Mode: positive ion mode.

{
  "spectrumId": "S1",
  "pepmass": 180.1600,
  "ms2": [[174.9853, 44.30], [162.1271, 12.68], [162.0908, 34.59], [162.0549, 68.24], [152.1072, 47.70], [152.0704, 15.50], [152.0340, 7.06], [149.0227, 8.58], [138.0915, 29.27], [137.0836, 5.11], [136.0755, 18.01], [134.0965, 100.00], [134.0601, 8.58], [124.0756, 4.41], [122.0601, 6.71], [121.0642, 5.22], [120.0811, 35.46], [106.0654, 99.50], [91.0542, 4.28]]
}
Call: No formula scored well. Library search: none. Elutes at 135 s.

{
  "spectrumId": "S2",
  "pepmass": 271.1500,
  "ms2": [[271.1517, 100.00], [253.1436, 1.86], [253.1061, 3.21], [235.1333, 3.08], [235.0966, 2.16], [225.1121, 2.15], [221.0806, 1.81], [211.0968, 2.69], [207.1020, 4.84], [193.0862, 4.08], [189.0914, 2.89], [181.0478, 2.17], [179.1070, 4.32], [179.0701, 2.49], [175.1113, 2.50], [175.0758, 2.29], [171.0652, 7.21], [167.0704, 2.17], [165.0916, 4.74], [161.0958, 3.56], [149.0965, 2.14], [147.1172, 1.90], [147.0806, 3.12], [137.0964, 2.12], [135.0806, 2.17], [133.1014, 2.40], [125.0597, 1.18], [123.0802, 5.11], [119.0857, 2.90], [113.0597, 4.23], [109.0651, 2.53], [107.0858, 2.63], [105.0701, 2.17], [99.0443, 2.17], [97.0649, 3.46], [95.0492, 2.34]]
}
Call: Fragments with one fitting formula: 165.0916 C10H13O2+, 147.1172 C11H15+, 133.1014 C10H13+, 119.0857 C9H11+, 107.0858 C8H11+, 105.0701 C8H9+. No formula scored well. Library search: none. Elutes at 270 s.

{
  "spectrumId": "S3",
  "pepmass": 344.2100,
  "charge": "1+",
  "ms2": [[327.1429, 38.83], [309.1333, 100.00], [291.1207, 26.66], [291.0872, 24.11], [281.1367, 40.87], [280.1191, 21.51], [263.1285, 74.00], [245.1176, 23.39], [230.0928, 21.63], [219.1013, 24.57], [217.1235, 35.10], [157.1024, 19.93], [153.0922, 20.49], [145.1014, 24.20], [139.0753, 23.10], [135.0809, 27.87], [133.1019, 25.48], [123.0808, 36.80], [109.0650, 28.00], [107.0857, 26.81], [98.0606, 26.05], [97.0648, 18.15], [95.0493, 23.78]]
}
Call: Fragments with one fitting formula: 145.1014 C11H13+, 135.0809 C9H11O+, 133.1019 C10H13+, 123.0808 C8H11O+, 109.0650 C7H9O+, 107.0857 C8H11+, 98.0606 C5H8NO+, 97.0648 C6H9O+, 95.0493 C6H7O+. No formula scored well. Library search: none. Elutes at 280 s.

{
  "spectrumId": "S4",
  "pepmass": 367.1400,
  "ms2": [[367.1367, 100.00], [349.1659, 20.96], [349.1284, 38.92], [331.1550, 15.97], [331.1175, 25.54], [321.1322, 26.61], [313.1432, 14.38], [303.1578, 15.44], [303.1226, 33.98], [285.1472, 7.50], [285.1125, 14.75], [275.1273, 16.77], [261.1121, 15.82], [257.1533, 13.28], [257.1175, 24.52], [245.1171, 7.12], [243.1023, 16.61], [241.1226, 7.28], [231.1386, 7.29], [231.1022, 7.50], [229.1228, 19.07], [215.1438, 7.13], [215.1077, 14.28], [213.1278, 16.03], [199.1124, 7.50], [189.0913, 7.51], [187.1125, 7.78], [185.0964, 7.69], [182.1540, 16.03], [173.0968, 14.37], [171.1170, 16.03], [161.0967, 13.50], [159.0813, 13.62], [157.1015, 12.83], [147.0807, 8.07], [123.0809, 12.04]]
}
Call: Losses from the precursor: H2O to 349.1284. Fragments with one fitting formula: 171.1170 C13H15+, 157.1015 C12H13+, 123.0809 C8H11O+. No formula scored well. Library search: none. Elutes at 284 s.

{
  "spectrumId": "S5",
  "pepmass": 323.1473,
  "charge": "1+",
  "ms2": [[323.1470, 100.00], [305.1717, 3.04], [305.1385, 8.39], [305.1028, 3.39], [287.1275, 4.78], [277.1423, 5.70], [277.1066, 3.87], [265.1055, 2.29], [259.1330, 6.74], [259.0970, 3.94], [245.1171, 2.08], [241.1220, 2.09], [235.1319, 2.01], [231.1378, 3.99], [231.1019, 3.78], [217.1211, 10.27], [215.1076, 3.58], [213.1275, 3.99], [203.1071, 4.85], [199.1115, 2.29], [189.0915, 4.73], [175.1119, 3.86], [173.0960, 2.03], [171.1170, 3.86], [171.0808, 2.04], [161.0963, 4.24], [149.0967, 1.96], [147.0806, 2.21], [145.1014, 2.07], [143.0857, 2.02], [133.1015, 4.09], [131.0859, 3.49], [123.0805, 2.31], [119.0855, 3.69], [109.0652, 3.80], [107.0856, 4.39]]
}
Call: Ion formula probably C15H24NaO6+. Another ion of the same compound would help confirm this. Elutes at 296 s.
Annotated peaks: 107.0856 C8H11+; 109.0652 C7H9O+; 119.0855 C9H11+; 123.0805 C8H11O+; 131.0859 C10H11+ loss of C5H13NaO6; 133.1015 C10H13+ loss of C5H11NaO6; 143.0857 C11H11+ loss of C4H13NaO6; 145.1014 C11H13+ loss of C4H11NaO6; 147.0806 C10H11O+ loss of C5H13NaO5; 149.0967 C10H13O+ loss of C5H11NaO5; 161.0963 C11H13O+ loss of C4H11NaO5; 171.0808 C12H11O+ loss of C3H13NaO5; 171.1170 C13H15+ loss of C2H9NaO6; 173.0960 C12H13O+ loss of C3H11NaO5; 175.1119 C12H15O+ loss of C3H9NaO5; 189.0915 C12H13O2+ loss of C3H11NaO4; 199.1115 C14H15O+ loss of CH9NaO5; 203.1071 C13H15O2+ loss of C2H9NaO4; 215.1076 C14H15O2+ loss of CH9NaO4; 217.1211 C12H18NaO2+ loss of C3H6O4; 231.1019 C14H15O3+ loss of CH9NaO3; 231.1378 C15H19O2+ loss of H5NaO4; 245.1171 C15H17O3+ loss of H7NaO3; 265.1055 C12H18NaO5+ loss of C3H6O; 277.1423 C14H22NaO4+ loss of CH2O2; 323.1470 precursor

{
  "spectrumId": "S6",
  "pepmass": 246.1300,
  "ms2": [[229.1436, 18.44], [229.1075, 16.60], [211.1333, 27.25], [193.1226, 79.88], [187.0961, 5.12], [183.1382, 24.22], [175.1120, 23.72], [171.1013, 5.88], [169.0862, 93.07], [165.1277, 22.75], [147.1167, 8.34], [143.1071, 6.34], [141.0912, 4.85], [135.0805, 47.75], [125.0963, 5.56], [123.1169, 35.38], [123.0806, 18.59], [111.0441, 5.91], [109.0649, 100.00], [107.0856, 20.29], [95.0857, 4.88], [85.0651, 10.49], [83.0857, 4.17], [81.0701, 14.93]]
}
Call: Fragments with one fitting formula: 147.1167 C11H15+, 107.0856 C8H11+, 81.0701 C6H9+. No formula scored well. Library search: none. Elutes at 315 s.

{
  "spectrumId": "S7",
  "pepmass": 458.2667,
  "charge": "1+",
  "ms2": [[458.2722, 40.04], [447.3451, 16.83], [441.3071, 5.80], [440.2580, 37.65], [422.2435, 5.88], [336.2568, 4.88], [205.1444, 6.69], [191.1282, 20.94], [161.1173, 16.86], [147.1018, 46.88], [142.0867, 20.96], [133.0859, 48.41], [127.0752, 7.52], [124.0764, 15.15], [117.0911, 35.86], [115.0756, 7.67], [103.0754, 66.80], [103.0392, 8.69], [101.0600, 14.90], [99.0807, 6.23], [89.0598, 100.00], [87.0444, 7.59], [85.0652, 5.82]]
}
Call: Ranked ion formulas (unconfirmed): C23H41NO6P+ (score 0.83, explains 93%); C25H36N3O5+ (score 0.11, explains 89%). Top candidate: [M+H]+ of C23H40NO6P. Under C23H41NO6P+: peaks explained: 440.2580 C23H39NO5P+, 161.1173 C8H17O3+, 147.1018 C7H15O3+, 142.0867 C7H12NO2+, 127.0752 C7H11O2+, 124.0764 C7H10NO+, 117.0911 C6H13O2+, 115.0756 C6H11O2+, 103.0754 C5H11O2+, 103.0392 C4H7O3+, 101.0600 C5H9O2+, 99.0807 C6H11O+, 87.0444 C4H7O2+, 85.0652 C5H9O+. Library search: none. Elutes at 359 s.

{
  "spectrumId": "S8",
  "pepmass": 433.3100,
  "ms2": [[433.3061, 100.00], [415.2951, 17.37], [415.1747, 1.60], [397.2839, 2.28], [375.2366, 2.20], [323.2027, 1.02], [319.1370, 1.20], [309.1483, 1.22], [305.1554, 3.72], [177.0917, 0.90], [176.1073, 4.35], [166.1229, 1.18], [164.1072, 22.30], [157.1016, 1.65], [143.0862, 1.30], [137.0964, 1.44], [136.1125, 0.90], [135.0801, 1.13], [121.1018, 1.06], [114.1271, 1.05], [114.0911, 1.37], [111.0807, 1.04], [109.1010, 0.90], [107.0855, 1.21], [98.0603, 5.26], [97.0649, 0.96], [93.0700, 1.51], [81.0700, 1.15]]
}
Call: Fragments with one fitting formula: 166.1229 C10H16NO+, 164.1072 C10H14NO+, 157.1016 C12H13+, 143.0862 C11H11+, 137.0964 C9H13O+, 114.0911 C6H12NO+, 107.0855 C8H11+, 98.0603 C5H8NO+, 93.0700 C7H9+, 81.0700 C6H9+. No formula scored well. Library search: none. Elutes at 365 s.

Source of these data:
Organism: Pseudo-nitzschia multiseries
Instrument: Q-Exactive
Study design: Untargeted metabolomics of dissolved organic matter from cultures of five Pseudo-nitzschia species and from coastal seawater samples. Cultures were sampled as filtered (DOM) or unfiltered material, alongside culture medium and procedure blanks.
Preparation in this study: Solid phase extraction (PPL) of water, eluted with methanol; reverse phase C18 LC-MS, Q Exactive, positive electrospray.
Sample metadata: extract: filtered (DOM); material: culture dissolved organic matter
Project: Pseudonitzschia Metabolomes
Keywords: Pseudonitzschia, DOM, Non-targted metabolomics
